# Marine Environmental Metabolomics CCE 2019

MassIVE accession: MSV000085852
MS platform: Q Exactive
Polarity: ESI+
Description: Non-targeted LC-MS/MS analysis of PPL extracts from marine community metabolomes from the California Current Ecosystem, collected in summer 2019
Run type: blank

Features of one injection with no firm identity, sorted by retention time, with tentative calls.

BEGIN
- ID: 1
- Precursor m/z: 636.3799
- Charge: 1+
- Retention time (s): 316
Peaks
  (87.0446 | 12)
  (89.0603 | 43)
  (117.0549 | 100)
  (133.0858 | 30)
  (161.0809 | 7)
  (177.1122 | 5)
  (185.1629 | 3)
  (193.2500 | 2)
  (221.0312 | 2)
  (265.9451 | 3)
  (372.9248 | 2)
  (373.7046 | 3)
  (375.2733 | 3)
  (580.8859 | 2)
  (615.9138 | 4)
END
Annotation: Likely COC(=O)COCCOCCOCCOCCOCCOCCOCCOCCOCCOCCOCCOCCO (C27H54O15, [M+NH4]+). Class: Carboxylic acids and derivatives. Confidence 0.73.
Chance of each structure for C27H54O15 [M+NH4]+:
COC(=O)COCCOCCOCCOCCOCCOCCOCCOCCOCCOCCOCCOCCO 0.73
O=C(O)CCOCCOCCOCCOCCOCCOCCOCCOCCOCCOCCOCCOCCO 0.06
something else 0.21
Annotated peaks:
177.1122: C8H17O4+
161.0809: C7H13O4+
133.0858: C6H13O3+
117.0549: C5H9O3+
89.0603: C4H9O2+
87.0446: C4H7O2+

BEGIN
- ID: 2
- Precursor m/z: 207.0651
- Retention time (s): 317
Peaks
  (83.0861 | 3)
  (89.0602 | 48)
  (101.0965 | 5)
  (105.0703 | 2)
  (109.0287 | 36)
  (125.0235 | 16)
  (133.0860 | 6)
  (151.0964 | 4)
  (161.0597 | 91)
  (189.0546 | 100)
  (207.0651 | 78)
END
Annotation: Ion C11H11O4+, likely [M+H]+ of C11H10O4; structure open. Confidence 0.74.
Annotated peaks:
207.0651: C11H11O4+ precursor
189.0546: C11H9O3+
161.0597: C10H9O2+
125.0235: C6H5O3+
109.0287: C6H5O2+

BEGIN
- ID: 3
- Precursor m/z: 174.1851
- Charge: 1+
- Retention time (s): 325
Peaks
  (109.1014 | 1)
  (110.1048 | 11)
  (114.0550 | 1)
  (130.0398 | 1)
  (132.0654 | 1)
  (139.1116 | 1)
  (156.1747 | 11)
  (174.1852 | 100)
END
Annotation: Ion C10H24NO+, likely [M+H]+ of C10H23NO; structure open.

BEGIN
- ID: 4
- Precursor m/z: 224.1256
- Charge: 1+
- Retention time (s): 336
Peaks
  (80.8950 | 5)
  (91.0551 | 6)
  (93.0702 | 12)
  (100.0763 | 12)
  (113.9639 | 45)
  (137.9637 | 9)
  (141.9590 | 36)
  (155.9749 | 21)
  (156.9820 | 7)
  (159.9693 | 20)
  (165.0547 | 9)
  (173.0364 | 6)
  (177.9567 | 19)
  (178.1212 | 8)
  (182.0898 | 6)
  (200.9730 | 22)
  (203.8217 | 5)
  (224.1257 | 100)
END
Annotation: Composition C10H19NNaO3+; not identified further. Another ion of the same compound would help confirm this. Some main peaks are unassigned, so the spectrum may be mixed.

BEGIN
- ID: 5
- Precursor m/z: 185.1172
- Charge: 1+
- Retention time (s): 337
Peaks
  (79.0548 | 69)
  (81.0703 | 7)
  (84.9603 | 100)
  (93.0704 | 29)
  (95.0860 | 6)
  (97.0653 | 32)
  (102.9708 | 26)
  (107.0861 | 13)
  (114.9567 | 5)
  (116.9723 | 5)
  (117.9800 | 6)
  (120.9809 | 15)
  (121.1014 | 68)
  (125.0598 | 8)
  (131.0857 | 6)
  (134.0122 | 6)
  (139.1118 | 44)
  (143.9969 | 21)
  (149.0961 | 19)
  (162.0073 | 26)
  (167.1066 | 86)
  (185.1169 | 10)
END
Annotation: Ion C10H17O3+, likely [M+H]+ of C10H16O3; structure open. Confidence 0.74.
Annotated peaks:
185.1169: C10H17O3+ precursor
167.1066: C10H15O2+
149.0961: C10H13O+
139.1118: C9H15O+
131.0857: C10H11+
125.0598: C7H9O2+
121.1014: C9H13+
107.0861: C8H11+
97.0653: C6H9O+
95.0860: C7H11+
93.0704: C7H9+
81.0703: C6H9+
79.0548: C6H7+

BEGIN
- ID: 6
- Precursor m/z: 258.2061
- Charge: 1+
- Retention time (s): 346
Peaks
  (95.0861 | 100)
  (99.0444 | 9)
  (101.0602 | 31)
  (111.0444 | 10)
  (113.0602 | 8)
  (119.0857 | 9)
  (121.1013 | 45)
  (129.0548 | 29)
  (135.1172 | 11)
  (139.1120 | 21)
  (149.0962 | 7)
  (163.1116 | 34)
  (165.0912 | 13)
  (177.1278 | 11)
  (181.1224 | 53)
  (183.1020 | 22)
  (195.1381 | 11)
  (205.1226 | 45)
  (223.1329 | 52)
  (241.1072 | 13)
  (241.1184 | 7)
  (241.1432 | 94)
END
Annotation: Ion formula probably C14H28NO3+. Confidence 0.86.
Annotated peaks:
195.1381: C12H19O2+
181.1224: C11H17O2+
177.1278: C12H17O+
163.1116: C11H15O+
139.1120: C9H15O+
135.1172: C10H15+
129.0548: C6H9O3+
121.1013: C9H13+
119.0857: C9H11+
113.0602: C6H9O2+
111.0444: C6H7O2+
101.0602: C5H9O2+
99.0444: C5H7O2+
95.0861: C7H11+

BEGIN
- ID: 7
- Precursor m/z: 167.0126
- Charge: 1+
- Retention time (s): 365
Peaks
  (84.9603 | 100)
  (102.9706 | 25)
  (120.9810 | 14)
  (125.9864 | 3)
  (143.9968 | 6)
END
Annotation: Reads as inorganic or metal-containing ion. Confidence 0.80.

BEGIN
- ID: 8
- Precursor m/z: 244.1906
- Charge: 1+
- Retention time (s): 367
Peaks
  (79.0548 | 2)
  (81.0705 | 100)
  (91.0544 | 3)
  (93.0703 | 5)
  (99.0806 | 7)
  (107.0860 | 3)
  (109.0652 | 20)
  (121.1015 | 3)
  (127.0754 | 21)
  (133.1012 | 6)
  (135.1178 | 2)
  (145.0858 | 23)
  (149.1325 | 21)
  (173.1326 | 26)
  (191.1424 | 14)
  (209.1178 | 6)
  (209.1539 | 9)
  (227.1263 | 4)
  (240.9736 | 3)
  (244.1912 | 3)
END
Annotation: Ion C13H26NO3+, likely [M+NH4]+ of C13H22O3; structure open. Confidence 0.86.
Annotated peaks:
244.1912: C13H26NO3+ precursor
209.1539: C13H21O2+
173.1326: C13H17+
149.1325: C11H17+
145.0858: C7H13O3+
133.1012: C10H13+
127.0754: C7H11O2+
109.0652: C7H9O+
99.0806: C6H11O+
93.0703: C7H9+
81.0705: C6H9+

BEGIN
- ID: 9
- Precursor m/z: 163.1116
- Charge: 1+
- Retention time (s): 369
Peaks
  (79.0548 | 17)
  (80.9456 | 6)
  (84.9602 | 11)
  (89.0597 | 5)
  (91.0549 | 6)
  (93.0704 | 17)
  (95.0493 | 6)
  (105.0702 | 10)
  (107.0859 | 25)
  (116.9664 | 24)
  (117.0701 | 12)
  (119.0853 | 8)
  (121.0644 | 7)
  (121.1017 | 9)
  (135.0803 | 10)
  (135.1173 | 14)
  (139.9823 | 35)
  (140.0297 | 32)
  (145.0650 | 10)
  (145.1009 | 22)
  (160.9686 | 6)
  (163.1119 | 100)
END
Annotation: Composition C11H15O+; not identified further. Confidence 0.98.
Annotated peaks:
163.1119: C11H15O+ precursor
145.1009: C11H13+
135.1173: C10H15+
135.0803: C9H11O+
121.1017: C9H13+
121.0644: C8H9O+
119.0853: C9H11+
117.0701: C9H9+
107.0859: C8H11+
105.0702: C8H9+
95.0493: C6H7O+
93.0704: C7H9+
91.0549: C7H7+
79.0548: C6H7+

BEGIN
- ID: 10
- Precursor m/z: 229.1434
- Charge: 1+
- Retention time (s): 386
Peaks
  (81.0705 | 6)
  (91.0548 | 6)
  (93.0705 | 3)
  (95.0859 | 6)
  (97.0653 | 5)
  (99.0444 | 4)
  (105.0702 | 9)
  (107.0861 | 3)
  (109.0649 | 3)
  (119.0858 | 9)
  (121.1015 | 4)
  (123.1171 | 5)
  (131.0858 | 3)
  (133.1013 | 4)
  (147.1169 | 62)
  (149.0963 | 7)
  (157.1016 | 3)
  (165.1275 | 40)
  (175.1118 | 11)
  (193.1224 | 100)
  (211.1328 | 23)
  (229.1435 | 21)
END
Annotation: Tentatively the lipid FA 12:2;O2 (C12H20O4, [M+H]+). Confidence 0.53.
Annotated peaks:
229.1435: C12H21O4+ precursor
211.1328: C12H19O3+
193.1224: C12H17O2+
175.1118: C12H15O+
165.1275: C11H17O+
149.0963: C10H13O+
147.1169: C11H15+
133.1013: C10H13+
123.1171: C9H15+
121.1015: C9H13+
119.0858: C9H11+
105.0702: C8H9+
99.0444: C5H7O2+
97.0653: C6H9O+
95.0859: C7H11+
91.0548: C7H7+
81.0705: C6H9+

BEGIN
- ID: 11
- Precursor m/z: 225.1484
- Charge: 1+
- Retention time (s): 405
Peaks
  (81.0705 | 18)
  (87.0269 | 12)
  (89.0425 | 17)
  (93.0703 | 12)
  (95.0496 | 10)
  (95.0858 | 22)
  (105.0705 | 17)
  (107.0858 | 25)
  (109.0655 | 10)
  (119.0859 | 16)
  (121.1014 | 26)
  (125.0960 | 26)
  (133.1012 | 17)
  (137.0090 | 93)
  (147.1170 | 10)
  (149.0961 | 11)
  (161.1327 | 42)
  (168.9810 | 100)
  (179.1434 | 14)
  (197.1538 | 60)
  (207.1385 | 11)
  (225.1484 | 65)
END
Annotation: Composition C13H21O3+; not identified further. Confidence 0.96.
Annotated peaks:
225.1484: C13H21O3+ precursor
207.1385: C13H19O2+
197.1538: C12H21O2+
179.1434: C12H19O+
161.1327: C12H17+
149.0961: C10H13O+
147.1170: C11H15+
133.1012: C10H13+
125.0960: C8H13O+
121.1014: C9H13+
119.0859: C9H11+
109.0655: C7H9O+
107.0858: C8H11+
105.0705: C8H9+
95.0858: C7H11+
95.0496: C6H7O+
93.0703: C7H9+
81.0705: C6H9+

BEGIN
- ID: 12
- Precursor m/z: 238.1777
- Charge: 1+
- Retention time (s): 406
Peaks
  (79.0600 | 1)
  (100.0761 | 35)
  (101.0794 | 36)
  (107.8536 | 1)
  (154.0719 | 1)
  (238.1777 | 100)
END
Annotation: Composition C12H25NNaO2+; not identified further. Another ion of the same compound would help confirm this.

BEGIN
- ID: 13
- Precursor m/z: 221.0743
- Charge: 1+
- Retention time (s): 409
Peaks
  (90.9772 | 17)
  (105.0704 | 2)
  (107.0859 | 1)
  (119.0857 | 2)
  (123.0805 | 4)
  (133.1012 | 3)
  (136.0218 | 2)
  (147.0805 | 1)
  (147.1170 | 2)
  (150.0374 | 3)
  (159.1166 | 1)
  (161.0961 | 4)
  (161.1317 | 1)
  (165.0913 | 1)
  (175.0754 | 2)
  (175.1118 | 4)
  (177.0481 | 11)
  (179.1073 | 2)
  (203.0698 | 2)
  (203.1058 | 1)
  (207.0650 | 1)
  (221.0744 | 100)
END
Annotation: Ion formula probably C11H13N2OS+. This spectrum alone may not be enough to confirm it. Confidence 0.83.
Annotated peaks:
221.0744: C11H13N2OS+ precursor
177.0481: C9H9N2S+
161.0961: C11H13O+
150.0374: C8H8NS+
147.0805: C10H11O+
136.0218: C7H6NS+
133.1012: C10H13+
123.0805: C8H11O+
119.0857: C9H11+
107.0859: C8H11+
105.0704: C8H9+

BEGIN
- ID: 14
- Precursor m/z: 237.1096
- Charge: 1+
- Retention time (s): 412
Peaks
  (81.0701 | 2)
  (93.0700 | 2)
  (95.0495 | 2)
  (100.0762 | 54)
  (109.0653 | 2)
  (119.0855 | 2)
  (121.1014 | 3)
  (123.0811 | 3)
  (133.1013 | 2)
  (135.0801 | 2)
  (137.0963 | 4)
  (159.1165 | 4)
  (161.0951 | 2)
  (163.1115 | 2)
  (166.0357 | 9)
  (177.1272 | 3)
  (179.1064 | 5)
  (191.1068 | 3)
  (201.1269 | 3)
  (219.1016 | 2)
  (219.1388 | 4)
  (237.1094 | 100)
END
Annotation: Composition C11H18NaO4+; not identified further. Another ion of the same compound would help confirm this.

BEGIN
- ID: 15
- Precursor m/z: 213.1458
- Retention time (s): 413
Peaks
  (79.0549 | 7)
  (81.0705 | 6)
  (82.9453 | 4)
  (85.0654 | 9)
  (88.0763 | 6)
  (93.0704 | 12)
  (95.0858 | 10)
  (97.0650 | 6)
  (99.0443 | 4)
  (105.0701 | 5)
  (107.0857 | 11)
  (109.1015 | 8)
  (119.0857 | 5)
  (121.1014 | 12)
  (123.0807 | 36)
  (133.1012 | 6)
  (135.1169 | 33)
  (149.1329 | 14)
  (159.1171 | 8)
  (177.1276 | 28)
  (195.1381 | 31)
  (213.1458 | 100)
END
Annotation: Ion formula probably C10H22NaO3+. Another ion of the same compound would help confirm this.

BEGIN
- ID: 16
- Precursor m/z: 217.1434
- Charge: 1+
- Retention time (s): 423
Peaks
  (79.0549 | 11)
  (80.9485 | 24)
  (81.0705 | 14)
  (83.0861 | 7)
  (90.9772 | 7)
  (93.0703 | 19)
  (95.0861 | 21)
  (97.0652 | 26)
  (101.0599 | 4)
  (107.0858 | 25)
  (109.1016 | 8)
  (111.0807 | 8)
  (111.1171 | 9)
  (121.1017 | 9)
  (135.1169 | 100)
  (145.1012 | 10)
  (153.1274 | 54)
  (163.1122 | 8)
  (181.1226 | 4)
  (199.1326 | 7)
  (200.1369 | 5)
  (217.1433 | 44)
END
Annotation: Likely Undecanedioic acid, O=C(O)CCCCCCCCCC(=O)O (C11H20O4, [M+H]+). Class: Fatty Acyls. Confidence 0.74.
Chance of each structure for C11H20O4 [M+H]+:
Undecanedioic acid, O=C(O)CCCCCCCCCC(=O)O 0.74
something else 0.26
Annotated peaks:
217.1433: C11H21O4+ precursor
199.1326: C11H19O3+
181.1226: C11H17O2+
163.1122: C11H15O+
153.1274: C10H17O+
145.1012: C11H13+
135.1169: C10H15+
121.1017: C9H13+
111.1171: C8H15+
111.0807: C7H11O+
109.1016: C8H13+
107.0858: C8H11+
101.0599: C5H9O2+
97.0652: C6H9O+
95.0861: C7H11+
93.0703: C7H9+
83.0861: C6H11+
81.0705: C6H9+
79.0549: C6H7+

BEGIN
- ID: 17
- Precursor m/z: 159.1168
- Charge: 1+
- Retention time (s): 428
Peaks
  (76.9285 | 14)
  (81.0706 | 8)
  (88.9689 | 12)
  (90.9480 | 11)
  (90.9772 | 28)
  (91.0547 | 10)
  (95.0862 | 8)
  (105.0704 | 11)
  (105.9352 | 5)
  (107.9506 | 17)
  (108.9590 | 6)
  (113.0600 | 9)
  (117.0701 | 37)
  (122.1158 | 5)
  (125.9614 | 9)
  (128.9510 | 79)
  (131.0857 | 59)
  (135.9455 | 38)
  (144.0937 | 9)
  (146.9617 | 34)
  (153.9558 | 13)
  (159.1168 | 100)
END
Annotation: Ion formula probably C12H15+. Some main peaks are unassigned, so the spectrum may be mixed.

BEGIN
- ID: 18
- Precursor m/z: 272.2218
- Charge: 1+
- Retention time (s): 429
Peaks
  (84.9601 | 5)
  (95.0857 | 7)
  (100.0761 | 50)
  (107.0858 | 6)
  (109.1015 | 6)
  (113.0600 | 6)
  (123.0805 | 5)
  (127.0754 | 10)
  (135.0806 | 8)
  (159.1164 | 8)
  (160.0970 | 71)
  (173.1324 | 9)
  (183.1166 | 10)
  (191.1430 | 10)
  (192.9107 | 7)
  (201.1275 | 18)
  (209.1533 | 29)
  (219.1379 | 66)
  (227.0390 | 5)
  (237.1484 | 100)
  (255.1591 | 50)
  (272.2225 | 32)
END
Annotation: Ion C15H30NO3+, likely [M+H]+ of C15H29NO3; structure open. Some main peaks are unassigned, so the spectrum may be mixed.

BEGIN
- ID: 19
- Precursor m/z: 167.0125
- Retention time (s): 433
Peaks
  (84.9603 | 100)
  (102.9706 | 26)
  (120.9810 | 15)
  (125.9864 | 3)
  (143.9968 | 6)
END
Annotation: Reads as inorganic or metal-containing ion. Confidence 0.80.

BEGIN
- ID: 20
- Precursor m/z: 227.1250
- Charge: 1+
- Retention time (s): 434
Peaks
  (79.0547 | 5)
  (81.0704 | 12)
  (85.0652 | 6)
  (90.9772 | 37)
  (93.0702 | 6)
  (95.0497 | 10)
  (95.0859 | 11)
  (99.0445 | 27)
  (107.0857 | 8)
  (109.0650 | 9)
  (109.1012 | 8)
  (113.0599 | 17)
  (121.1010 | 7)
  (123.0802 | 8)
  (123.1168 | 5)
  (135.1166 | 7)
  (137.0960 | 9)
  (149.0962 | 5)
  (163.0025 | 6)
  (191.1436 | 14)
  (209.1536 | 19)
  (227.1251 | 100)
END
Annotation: Ion formula probably C10H20NaO4+. Another ion of the same compound would help confirm this. Confidence 0.74.
Annotated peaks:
227.1251: C10H20NaO4+ precursor
149.0962: C10H13O+
137.0960: C9H13O+
135.1166: C10H15+
123.1168: C9H15+
123.0802: C8H11O+
121.1010: C9H13+
113.0599: C6H9O2+
109.1012: C8H13+
109.0650: C7H9O+
107.0857: C8H11+
99.0445: C5H7O2+
95.0859: C7H11+
95.0497: C6H7O+
93.0702: C7H9+
85.0652: C5H9O+
81.0704: C6H9+
79.0547: C6H7+

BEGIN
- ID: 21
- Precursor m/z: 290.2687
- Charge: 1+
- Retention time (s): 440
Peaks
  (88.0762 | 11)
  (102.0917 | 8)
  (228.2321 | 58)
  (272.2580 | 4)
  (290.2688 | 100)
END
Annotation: Ion C16H36NO3+, likely [M+H]+ of C16H35NO3; structure open. Confidence 0.81.
Chance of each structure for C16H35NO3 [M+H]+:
N,N-bis(2-hydroxyethyl)dodecan-1-amine oxide, CCCCCCCCCCCC[N+]([O-])(CCO)CCO 0.23
2-[decyl-[2-(2-hydroxyethoxy)ethyl]amino]ethanol, CCCCCCCCCCN(CCO)CCOCCO 0.21
1-[bis(2-hydroxyethyl)amino]dodecan-2-ol, CCCCCCCCCCC(O)CN(CCO)CCO 0.05
something else 0.51
Annotated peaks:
290.2688: C16H36NO3+ precursor
228.2321: C14H30NO+
102.0917: C5H12NO+
88.0762: C4H10NO+

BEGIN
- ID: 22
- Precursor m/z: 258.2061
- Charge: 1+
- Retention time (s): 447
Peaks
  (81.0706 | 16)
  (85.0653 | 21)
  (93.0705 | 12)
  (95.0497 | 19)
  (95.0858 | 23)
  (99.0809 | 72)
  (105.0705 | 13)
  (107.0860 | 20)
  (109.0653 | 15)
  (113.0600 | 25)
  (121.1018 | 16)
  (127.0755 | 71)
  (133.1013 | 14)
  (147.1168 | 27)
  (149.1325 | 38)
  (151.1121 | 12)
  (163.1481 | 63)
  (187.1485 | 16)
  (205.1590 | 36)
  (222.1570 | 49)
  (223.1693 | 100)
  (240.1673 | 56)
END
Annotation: Ion C14H28NO3+, likely [M+NH4]+ of C14H24O3; structure open. Confidence 0.87.
Annotated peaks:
223.1693: C14H23O2+
205.1590: C14H21O+
187.1485: C14H19+
163.1481: C12H19+
149.1325: C11H17+
147.1168: C11H15+
133.1013: C10H13+
127.0755: C7H11O2+
121.1018: C9H13+
113.0600: C6H9O2+
109.0653: C7H9O+
107.0860: C8H11+
105.0705: C8H9+
99.0809: C6H11O+
95.0858: C7H11+
95.0497: C6H7O+
93.0705: C7H9+
85.0653: C5H9O+
81.0706: C6H9+
